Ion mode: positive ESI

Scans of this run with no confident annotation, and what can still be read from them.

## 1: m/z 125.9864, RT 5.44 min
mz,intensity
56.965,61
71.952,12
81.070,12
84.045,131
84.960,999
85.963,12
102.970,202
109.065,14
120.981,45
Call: Probably not a sample metabolite as such: calcium adduct ion, CaC3H4NO2+. (p = 0.65)

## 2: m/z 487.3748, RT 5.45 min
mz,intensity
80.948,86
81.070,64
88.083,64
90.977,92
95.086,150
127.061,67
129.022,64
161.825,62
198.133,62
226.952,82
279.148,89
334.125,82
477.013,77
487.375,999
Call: Ion formula probably C26H51N2O6+. This ion alone may not settle the call.

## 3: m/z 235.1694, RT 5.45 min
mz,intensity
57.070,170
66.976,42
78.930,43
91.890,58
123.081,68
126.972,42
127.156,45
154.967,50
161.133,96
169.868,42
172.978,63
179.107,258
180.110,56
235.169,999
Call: Likely formula C15H22O2 ([M+H]+, ion C15H23O2+). (p = 0.80).
Structure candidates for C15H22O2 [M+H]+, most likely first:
  3,5-Ditert-butyl-4-hydroxybenzaldehyde, CC(C)(C)c1cc(C=O)cc(C(C)(C)C)c1O, p=0.23
  3,5-Di-tert-butylsalicylaldehyde, CC(C)(C)c1cc(C=O)c(O)c(C(C)(C)C)c1, p=0.07
  something else, p=0.70
Assigned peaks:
  57.070: C4H9+
  123.081: C8H11O+
  161.133: C12H17+ (C3H6O2 lost)
  179.107: C11H15O2+ (C4H8 lost)
  235.169: precursor

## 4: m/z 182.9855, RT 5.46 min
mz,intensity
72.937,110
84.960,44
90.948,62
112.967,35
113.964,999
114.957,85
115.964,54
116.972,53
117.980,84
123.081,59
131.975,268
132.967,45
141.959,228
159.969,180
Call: Reads as inorganic or metal-containing ion. (p = 0.80)

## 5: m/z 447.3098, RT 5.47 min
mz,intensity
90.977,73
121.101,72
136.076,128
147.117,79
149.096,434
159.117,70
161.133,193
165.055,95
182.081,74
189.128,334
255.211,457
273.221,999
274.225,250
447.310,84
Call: Ion formula probably C27H43O5+. (p = 0.60).
Structure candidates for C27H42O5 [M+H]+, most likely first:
  CC1COC2(OC3CC4C5CCC6CC(O)CCC6(C)C5CCC4(C)C3C2C)C(O)C1=O, p=0.12
  CC1C2C(CC3C4CCC5CC(O)CCC5(C)C4CCC32C)OC12CCC(C(=O)O)CO2 (in silico), p=0.04
  something else, p=0.84
Assigned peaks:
  121.101: C9H13+
  147.117: C11H15+
  149.096: C10H13O+
  159.117: C12H15+
  161.133: C12H17+
  165.055: C9H9O3+
  189.128: C13H17O+
  255.211: C19H27+
  273.221: C19H29O+
  447.310: precursor

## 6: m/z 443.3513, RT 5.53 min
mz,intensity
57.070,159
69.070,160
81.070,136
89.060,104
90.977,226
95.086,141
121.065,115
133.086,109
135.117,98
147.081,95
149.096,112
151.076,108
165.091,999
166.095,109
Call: Ion formula probably C29H47O3+. (p = 0.80).
Assigned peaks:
  57.070: C4H9+
  69.070: C5H9+
  81.070: C6H9+
  95.086: C7H11+
  121.065: C8H9O+
  135.117: C10H15+
  147.081: C10H11O+
  149.096: C10H13O+
  151.076: C9H11O2+
  165.091: C10H13O2+

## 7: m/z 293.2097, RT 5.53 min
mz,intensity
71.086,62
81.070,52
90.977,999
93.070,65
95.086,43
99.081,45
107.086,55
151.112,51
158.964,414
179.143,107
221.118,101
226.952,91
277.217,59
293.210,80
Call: Small ions: 151.112 C10H15O+, 107.086 C8H11+, 93.070 C7H9+, 81.070 C6H9+, 71.086 C5H11+. Formula: undetermined. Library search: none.

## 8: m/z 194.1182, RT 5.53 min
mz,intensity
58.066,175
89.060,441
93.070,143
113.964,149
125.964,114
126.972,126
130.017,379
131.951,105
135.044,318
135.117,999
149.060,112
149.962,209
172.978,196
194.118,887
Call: Ion formula probably C11H16NO2+. A better scan would help confirm this. (p = 0.78).
Structure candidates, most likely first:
  (3-carboxyphenyl)methyl-trimethylazanium, C[N+](C)(C)Cc1cccc(C(=O)O)c1 as [M]+, p=0.24
  (4-carboxyphenyl)methyl-trimethylazanium, C[N+](C)(C)Cc1ccc(C(=O)O)cc1 as [M]+, p=0.13
  1,3-Benzodioxolylbutanamine, CCC(N)Cc1ccc2c(c1)OCO2 as [M+H]+, p=0.05
  something else, p=0.58
Assigned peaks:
  58.066: C3H8N+
  93.070: C7H9+
  135.044: C8H7O2+ (C3H9N lost)
  135.117: C10H15+ (CHNO2 lost)
  149.060: C9H9O2+ (C2H7N lost)
  194.118: precursor
